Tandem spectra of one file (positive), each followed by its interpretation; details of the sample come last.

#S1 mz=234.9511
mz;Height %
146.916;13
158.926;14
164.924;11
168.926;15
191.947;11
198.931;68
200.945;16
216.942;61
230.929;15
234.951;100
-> Neutral losses: H2O to 216.942, 2 H2O to 198.931, HNCO to 191.947. Retention 127 s.

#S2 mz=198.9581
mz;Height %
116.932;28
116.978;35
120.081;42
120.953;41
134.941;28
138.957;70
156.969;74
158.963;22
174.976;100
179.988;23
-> Likely inorganic or metal-containing ion. (p = 0.80). Retention 130 s.

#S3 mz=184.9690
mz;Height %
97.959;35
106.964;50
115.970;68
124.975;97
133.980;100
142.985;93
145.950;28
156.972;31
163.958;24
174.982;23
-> Likely inorganic or metal-containing ion. (p = 0.80). Retention 132 s.

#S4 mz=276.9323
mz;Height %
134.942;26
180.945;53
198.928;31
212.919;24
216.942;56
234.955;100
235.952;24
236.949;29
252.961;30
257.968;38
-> Likely inorganic or metal-containing ion. (p = 0.80). Retention 154 s.

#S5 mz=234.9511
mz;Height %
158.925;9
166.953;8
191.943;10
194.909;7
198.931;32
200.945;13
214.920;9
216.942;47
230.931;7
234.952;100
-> Neutral losses: H2O to 216.942, 2 H2O to 198.931. Retention 160 s.

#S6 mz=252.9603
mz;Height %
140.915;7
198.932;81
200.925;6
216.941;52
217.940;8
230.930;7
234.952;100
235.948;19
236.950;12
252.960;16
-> Likely inorganic or metal-containing ion. (p = 0.80). Retention 165 s.

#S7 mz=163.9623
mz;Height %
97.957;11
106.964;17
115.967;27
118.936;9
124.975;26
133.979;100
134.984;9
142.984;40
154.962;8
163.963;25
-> Likely inorganic or metal-containing ion. (p = 0.80). Retention 174 s.

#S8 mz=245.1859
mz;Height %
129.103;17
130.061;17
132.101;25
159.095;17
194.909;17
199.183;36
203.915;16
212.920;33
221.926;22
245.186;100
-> Tentative composition C12H25N2O3+. This spectrum alone may not be enough to confirm it. Much of the strong signal is not assigned to this ion. Retention 184 s.

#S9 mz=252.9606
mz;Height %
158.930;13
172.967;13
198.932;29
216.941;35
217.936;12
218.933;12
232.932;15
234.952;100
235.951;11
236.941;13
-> Ranked ion formulas (unconfirmed): C7H7Cl2N2O2S+, score 0.11. Neutral losses: H2O to 234.952, 2 H2O to 216.941. Retention 213 s.

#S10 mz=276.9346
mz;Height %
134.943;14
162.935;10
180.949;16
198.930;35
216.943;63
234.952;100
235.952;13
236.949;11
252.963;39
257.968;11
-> Likely inorganic or metal-containing ion. (p = 0.80). Retention 233 s.

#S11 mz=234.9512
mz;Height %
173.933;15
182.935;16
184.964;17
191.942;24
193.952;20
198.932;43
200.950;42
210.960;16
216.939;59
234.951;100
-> Neutral losses: 2 H2O to 198.932. Retention 240 s.

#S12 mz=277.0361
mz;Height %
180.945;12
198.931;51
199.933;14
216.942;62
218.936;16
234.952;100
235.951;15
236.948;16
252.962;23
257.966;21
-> Likely inorganic or metal-containing ion. (p = 0.80). Retention 282 s.

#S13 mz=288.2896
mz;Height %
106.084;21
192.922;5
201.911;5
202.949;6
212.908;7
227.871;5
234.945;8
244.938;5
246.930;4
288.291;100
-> Tentative composition C17H38NO2+. This scan alone may not settle the call. Retention 294 s.

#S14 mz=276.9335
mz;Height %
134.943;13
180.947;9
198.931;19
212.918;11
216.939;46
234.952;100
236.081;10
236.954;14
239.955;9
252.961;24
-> Likely inorganic or metal-containing ion. (p = 0.80). Retention 325 s.

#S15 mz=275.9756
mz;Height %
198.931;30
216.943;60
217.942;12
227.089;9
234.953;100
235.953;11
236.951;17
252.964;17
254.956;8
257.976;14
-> Likely inorganic or metal-containing ion. (p = 0.80). Retention 348 s.

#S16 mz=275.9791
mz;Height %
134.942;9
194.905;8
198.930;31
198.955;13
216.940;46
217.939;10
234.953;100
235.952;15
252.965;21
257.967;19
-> Likely inorganic or metal-containing ion. (p = 0.80). Retention 358 s.

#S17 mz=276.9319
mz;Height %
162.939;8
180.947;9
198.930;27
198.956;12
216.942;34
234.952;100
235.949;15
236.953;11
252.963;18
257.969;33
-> Likely inorganic or metal-containing ion. (p = 0.80). Retention 368 s.

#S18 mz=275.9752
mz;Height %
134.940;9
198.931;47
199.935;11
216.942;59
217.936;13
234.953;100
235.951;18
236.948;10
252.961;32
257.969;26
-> Likely inorganic or metal-containing ion. (p = 0.80). Retention 379 s.

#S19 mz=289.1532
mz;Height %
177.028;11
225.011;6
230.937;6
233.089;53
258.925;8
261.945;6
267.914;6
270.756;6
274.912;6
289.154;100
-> Tentatively Triisobutyl phosphate, CC(C)COP(=O)(OCC(C)C)OCC(C)C (C12H27O4P, [M+Na]+). Retention 386 s.

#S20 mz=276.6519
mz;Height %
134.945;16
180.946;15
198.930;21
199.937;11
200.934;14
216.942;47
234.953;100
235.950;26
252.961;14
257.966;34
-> Likely inorganic or metal-containing ion. (p = 0.80). Retention 398 s.

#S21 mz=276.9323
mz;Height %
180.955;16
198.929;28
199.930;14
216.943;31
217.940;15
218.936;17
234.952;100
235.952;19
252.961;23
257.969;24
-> Likely inorganic or metal-containing ion. (p = 0.80). Retention 416 s.

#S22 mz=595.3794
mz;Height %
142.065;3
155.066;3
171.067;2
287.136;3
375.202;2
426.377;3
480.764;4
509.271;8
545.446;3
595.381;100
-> Tentative composition C33H55O9+. This scan alone may not settle the call. Retention 461 s.

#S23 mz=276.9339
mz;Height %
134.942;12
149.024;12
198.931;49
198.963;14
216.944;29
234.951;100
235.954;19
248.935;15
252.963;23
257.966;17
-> Likely inorganic or metal-containing ion. (p = 0.80). Retention 464 s.

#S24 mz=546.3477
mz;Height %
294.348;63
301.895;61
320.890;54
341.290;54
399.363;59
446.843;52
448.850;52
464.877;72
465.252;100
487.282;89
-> Tentative composition C26H54NNaO7P+. This scan alone may not settle the call. Retention 468 s.

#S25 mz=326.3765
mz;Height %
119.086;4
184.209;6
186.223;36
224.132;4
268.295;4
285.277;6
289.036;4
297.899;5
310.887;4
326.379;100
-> [M]+ of C22H48N; a weak lead is Didecyl-dimethylammonium, CCCCCCCCCC[N+](C)(C)CCCCCCCCCC or something close to it. Retention 501 s.

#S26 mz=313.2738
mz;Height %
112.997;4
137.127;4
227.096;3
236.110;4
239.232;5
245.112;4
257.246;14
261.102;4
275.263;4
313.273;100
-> Ion C19H37O3+, likely [M+H]+ of C19H36O3; structure open. Retention 548 s.

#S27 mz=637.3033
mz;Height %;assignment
239.047;12;
337.025;37;
338.024;14;
393.085;40;C15H23O8P2+
469.115;10;C21H27O8P2+
525.177;20;C25H35O8P2+
526.190;10;
581.241;45;C29H43O8P2+ (C4H8 lost)
582.250;15;
637.305;100;precursor
-> Tentative composition C33H51O8P2+. (p = 0.58). Retention 579 s.
Possible structures for C33H50O8P2 [M+H]+ (probability): CC(C)(C)c1ccc(OP2(=O)OCC3(CO2)COP(=O)(Oc2ccc(C(C)(C)C)cc2C(C)(C)C)OC3)c(C(C)(C)C)c1 (0.47); something else (0.53)

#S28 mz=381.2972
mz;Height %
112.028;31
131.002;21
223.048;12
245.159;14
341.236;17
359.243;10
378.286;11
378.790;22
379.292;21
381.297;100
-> Tentative composition C21H42NaO4+. Another ion of the same compound would help confirm this. Retention 597 s.

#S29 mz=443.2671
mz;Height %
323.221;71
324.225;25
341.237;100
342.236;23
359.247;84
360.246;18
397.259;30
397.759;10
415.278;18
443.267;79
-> Ranked ion formulas (unconfirmed): C24H35N4O4+, score 0.12. Retention 599 s.

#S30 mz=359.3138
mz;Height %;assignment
95.086;6;C7H11+
109.104;5;
137.134;7;C10H17+
151.146;5;
249.258;6;C18H33+
267.268;72;C18H35O+ (C3H8O3 lost)
268.272;14;
285.278;22;C18H37O2+ (C3H6O2 lost)
341.306;100;C21H41O3+ (H2O lost)
342.309;22;
-> Probably MG 18:0, C21H42O4, as [M+H]+. (p = 0.74). Retention 606 s.

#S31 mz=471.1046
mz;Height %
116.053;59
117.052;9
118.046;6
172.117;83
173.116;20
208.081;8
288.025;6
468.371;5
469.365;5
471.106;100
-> Reads as aluminium adduct ion (AlC17H25O12Na+). (p = 0.61). Retention 630 s.

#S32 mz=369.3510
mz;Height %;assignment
105.071;17;C8H9+
119.084;16;C9H11+
121.102;13;C9H13+
147.116;27;C11H15+
161.131;24;C12H17+
162.134;13;
175.147;13;C13H19+
176.156;13;
367.320;16;
369.354;100;precursor
-> [M+H-2H2O]+ of C27H48O2; a weak lead is 5beta-cholestane-3alpha,7alpha-diol, CC(C)CCCC(C)C1CCC2C3C(O)CC4CC(O)CCC4(C)C3CCC12C or something close to it. Likely class: Steroids and steroid derivatives. (p = 0.51). Retention 642 s.
Possible structures for C27H48O2 [M+H-2H2O]+ (probability): 5-beta-cholestan-3-beta,6-beta-diol, CC(C)CCCC(C)C1CCC2C3CC(O)C4CC(O)CCC4(C)C3CCC12C (0.13); CC(C)CCCC(C)C1CCC2C3CCC4CC(O)CC(O)C4(C)C3CCC12C (0.06); 5beta-cholestane-3alpha,7alpha-diol, CC(C)CCCC(C)C1CCC2C3C(O)CC4CC(O)CCC4(C)C3CCC12C (0.05); 5alpha-Hydroxycholesterol, CC(C)CCCC(C)C1CCC2C3CCC4(O)CC(O)CCC4(C)C3CCC12C (0.05); something else (0.71)

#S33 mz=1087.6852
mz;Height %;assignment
128.140;4;
172.113;14;C12H14N+
286.029;7;
467.250;12;
468.243;6;
471.106;100;
472.106;25;
473.103;37;
643.295;8;
1087.695;18;precursor
-> [M+Na]+ of C54H100N2O18; a weak lead is CCCCCCCCCCCCCC=CC(O)C(COC1OC(CO)C(OC2OC(CO)C(O)C(OC3OC(CO)C(O)C(O)C3NC(C)=O)C2O)C(O)C1O)NC(=O)CCCCCCCCCCCCCCC or something close to it. Likely class: Sphingolipids. Another ion of the same compound would help confirm this. (p = 0.52). Retention 659 s.

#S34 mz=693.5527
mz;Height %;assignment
308.294;10;C20H38NO+
326.302;29;C20H40NO2+
534.502;9;C31H69NO3P+
549.485;23;
550.489;14;
552.535;100;C35H70NO3+
553.537;49;
554.536;14;
690.509;22;
693.551;37;precursor
-> Probably PE-Cer 35:0;O3, C37H77N2O7P, as [M+H]+. (p = 0.88). Retention 680 s.

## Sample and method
Acquired on: maXis
Study design: Subgingival and supragingival biofilms from adults with chronic periodontitis were sampled before and after a sodium hypochlorite or water rinse. Metabolite profiles were measured by LC-MS/MS and related to pocket depth and treatment over three visits.
Sample: clinical group: chronic periodontitis; method: C18 reversed-phase UPLC, maXis Q-TOF, positive ESI; time: day 14 (visit 2)
Title: Periodontitis
